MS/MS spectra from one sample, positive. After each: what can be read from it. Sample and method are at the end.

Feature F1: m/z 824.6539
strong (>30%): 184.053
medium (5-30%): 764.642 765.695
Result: Ion C48H91NO7P+, likely [M+H-H2O]+ of C48H92NO8P; structure open. Confidence 0.72. RT = 1379 s

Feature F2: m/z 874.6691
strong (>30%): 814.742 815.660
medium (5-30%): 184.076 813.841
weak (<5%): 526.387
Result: Best ion formula, uncertain: C52H93NO7P+. Much of the strong signal is not assigned to this ion. RT = 1374 s

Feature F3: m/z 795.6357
strong (>30%): 612.570 736.564 [C41H80NNaO6P+ (C3H9N lost)]
medium (5-30%): 146.982 [C2H5NaO4P+] 613.575 737.567
Result: Ion C44H89N2NaO6P+, likely [M+Na]+ of C44H89N2O6P; structure open. Class: Sphingolipids. Confidence 0.78. RT = 1361 s

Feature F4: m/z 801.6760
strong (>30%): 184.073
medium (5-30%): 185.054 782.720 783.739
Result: Best ion formula, uncertain: C46H92N2O6P+. The selected precursor is its M+2 isotope peak. Confidence 0.58. RT = 1357 s

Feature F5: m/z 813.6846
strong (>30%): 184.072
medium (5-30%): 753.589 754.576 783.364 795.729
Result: The ion is C47H94N2O6P+. RT = 1359 s

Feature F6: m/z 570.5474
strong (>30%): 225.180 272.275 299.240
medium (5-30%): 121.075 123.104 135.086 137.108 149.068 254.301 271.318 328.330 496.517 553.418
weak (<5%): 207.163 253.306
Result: Best ion formula, uncertain: C35H72NO4+. This scan alone may not settle the call. RT = 1362 s

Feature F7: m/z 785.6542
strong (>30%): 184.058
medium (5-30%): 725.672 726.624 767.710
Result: Best ion formula, uncertain: C45H90N2O6P+. This scan alone may not settle the call. Much of the strong signal is not assigned to this ion. RT = 1354 s

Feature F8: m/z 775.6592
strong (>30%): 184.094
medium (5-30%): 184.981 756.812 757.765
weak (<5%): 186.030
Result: Best ion formula, uncertain: C44H90N2O6P+. The selected precursor is its M+2 isotope peak. RT = 1360 s

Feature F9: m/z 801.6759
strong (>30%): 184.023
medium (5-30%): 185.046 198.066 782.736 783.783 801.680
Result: Best ion formula, uncertain: C46H92N2O6P+. The selected precursor is its M+2 isotope peak. RT = 1379 s

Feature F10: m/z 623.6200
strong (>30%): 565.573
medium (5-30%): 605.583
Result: Likely inorganic or metal-containing ion. This scan alone may not settle the call. Confidence 0.78. RT = 1371 s

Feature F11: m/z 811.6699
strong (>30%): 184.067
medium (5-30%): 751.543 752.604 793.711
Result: Best ion formula, uncertain: C47H92N2O6P+. RT = 1354 s

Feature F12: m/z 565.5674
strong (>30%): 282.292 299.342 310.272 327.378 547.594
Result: Best ion formula, uncertain: C36H73N2O2+. This scan alone may not settle the call. RT = 1369 s

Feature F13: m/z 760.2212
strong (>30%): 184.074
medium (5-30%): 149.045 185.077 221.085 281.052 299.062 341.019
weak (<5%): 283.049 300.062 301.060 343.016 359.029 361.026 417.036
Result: Likely siloxane background ion. Confidence 0.95. RT = 1372 s

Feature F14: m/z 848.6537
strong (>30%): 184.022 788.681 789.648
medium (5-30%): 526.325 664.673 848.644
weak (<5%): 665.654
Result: Best ion formula, uncertain: C50H91NO7P+. This scan alone may not settle the call. RT = 1364 s

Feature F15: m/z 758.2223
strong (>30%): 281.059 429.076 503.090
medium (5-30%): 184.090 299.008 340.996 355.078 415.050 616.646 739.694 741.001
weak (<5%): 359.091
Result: Likely siloxane background ion. This scan alone may not settle the call. Confidence 0.93. RT = 1366 s

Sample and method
Organism: Homo sapiens
Acquired on: LTQ Velos ETD
Method: LC-MS/MS lipidomics positive mode
Clinical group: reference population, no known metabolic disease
Material: blood plasma
Title: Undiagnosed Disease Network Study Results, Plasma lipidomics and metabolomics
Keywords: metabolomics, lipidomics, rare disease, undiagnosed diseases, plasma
